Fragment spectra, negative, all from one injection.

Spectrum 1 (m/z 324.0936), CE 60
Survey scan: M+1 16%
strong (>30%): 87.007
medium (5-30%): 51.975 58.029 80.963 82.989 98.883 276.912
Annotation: The ion is C11H18NO10-. This scan alone may not settle the call. Some main peaks are unassigned, so the spectrum may be mixed. Elutes at 1.3 min.

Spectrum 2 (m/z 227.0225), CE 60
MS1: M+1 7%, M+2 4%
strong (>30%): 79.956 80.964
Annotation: The ion is C6H11O7S-. This scan alone may not settle the call. Elutes at 1.3 min.

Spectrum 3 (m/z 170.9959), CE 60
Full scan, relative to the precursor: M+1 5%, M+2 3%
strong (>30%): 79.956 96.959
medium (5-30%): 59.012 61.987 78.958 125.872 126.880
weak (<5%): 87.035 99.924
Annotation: Reads as inorganic or metal-containing ion. Confidence 0.80. Elutes at 1.3 min.

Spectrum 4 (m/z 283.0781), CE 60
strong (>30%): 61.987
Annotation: Reads as inorganic or metal-containing ion. Confidence 0.80. Elutes at 1.4 min.

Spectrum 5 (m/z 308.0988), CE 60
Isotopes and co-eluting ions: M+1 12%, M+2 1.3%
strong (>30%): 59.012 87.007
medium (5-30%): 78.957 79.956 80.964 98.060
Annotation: The ion is C11H18NO9-. Some main peaks are unassigned, so the spectrum may be mixed. Elutes at 1.4 min.

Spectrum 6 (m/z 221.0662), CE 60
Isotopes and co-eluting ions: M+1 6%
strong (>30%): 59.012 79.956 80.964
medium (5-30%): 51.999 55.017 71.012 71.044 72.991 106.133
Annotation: Ion C8H13O7-, likely [M-H]- of C8H14O7; structure open. Some main peaks are unassigned, so the spectrum may be mixed. Elutes at 1.4 min.

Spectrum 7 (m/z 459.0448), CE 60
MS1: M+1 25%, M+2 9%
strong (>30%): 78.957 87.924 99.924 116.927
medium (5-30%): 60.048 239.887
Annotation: Reads as inorganic or metal-containing ion. Confidence 0.65. Elutes at 1.4 min.

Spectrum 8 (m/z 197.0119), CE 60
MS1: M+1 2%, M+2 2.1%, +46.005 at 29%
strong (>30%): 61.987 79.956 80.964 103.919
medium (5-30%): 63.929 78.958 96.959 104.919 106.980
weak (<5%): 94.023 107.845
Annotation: Reads as inorganic or metal-containing ion. Confidence 0.80. Elutes at 1.5 min.

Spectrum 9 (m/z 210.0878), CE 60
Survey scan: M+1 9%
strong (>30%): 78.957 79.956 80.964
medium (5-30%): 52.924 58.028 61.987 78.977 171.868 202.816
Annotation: Reads as inorganic or metal-containing ion. Confidence 0.80. Elutes at 1.5 min.

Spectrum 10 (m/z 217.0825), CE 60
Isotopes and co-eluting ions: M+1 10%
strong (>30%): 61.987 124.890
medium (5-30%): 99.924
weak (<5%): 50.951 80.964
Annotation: Reads as inorganic or metal-containing ion. Confidence 0.80. Elutes at 1.5 min.

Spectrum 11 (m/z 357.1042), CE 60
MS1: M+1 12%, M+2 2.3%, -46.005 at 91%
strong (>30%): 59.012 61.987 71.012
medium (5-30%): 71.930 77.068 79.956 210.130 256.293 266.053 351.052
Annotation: Ion formula probably C12H21O12-. Some main peaks are unassigned, so the spectrum may be mixed. Elutes at 1.5 min.

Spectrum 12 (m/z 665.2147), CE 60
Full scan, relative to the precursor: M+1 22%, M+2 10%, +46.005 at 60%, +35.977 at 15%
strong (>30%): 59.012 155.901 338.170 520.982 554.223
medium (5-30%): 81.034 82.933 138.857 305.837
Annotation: Ion formula probably C24H41O21-. This scan alone may not settle the call. Some main peaks are unassigned, so the spectrum may be mixed. Elutes at 1.6 min.

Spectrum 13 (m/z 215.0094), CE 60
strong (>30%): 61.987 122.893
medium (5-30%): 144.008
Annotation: Reads as inorganic or metal-containing ion. Confidence 0.80. The spectrum may be mixed. Elutes at 1.6 min.

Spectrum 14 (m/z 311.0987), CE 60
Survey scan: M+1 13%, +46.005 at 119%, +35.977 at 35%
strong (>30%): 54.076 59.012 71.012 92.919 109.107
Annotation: Ion C11H19O10-, likely [M-H]- of C11H20O10; structure open. Some main peaks are unassigned, so the spectrum may be mixed. Elutes at 1.6 min.

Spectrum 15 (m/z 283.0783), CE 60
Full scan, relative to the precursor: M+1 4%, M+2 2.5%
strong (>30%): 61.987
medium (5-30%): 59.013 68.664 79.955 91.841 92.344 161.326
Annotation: Reads as inorganic or metal-containing ion. Confidence 0.80. Elutes at 1.6 min.

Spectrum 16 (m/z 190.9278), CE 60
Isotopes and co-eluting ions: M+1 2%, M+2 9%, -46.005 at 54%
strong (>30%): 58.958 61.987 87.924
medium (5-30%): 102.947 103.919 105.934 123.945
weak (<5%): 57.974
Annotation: Reads as inorganic or metal-containing ion. Confidence 0.80. Elutes at 1.6 min.

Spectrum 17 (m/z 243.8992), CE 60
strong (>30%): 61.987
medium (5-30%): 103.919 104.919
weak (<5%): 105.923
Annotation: Reads as inorganic or metal-containing ion. Confidence 0.80. Elutes at 1.6 min.

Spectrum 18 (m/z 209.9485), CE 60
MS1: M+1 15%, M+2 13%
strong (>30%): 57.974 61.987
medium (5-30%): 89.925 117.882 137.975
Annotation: Reads as inorganic or metal-containing ion. Confidence 0.80. Elutes at 1.6 min.

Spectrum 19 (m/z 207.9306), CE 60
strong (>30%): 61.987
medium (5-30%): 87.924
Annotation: Reads as inorganic or metal-containing ion. Confidence 0.80. The spectrum may be mixed. Elutes at 1.7 min.

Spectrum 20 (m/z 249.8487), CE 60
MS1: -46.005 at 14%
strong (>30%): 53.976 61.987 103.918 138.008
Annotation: Reads as inorganic or metal-containing ion. Confidence 0.65. Elutes at 1.7 min.

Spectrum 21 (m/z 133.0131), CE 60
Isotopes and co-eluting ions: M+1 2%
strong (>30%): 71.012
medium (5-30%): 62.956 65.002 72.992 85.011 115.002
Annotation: Ion formula probably C4H5O5-. Some main peaks are unassigned, so the spectrum may be mixed. Elutes at 1.7 min.

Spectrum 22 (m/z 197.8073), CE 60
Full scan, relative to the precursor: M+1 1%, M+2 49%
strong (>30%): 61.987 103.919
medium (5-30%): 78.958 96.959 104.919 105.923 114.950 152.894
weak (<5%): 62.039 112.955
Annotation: Reads as inorganic or metal-containing ion. Confidence 0.80. Elutes at 1.8 min.

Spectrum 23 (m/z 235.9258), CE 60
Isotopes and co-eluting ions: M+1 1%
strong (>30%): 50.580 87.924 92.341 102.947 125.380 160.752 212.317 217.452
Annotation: Reads as inorganic or metal-containing ion. This scan alone may not settle the call. Confidence 0.78. Elutes at 1.8 min.

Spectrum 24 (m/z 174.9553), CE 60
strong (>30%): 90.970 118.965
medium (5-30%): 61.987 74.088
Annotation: Reads as inorganic or metal-containing ion. Confidence 0.80. Elutes at 1.8 min.

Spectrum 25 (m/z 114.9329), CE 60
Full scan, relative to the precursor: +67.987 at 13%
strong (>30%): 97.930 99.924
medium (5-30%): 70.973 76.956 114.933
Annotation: Reads as inorganic or metal-containing ion. Confidence 0.65. Elutes at 1.8 min.

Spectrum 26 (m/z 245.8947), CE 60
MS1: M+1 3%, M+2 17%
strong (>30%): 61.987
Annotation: Reads as inorganic or metal-containing ion. This scan alone may not settle the call. Confidence 0.78. Elutes at 1.8 min.

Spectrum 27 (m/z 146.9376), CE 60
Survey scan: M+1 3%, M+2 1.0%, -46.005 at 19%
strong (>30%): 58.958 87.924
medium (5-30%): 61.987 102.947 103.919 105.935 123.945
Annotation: Reads as inorganic or metal-containing ion. Confidence 0.80. Elutes at 1.9 min.

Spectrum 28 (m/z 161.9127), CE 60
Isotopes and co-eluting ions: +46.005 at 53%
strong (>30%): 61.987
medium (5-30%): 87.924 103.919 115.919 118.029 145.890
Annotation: Reads as inorganic or metal-containing ion. Confidence 0.80. Elutes at 1.9 min.

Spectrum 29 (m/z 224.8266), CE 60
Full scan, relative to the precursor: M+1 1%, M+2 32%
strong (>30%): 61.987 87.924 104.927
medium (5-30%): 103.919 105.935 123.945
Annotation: Reads as inorganic or metal-containing ion. Confidence 0.80. Elutes at 1.9 min.

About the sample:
Organism: Rattus norvegicus
MS platform: Thermo Q Exactive Orbitrap
Treatment: normal saline (CCl4 model control)
Material: feces
Time: 2 weeks
Health: CCl4-induced liver fibrosis
Sample metadata: sample source: normal saline; concentration: 0.90%
Study: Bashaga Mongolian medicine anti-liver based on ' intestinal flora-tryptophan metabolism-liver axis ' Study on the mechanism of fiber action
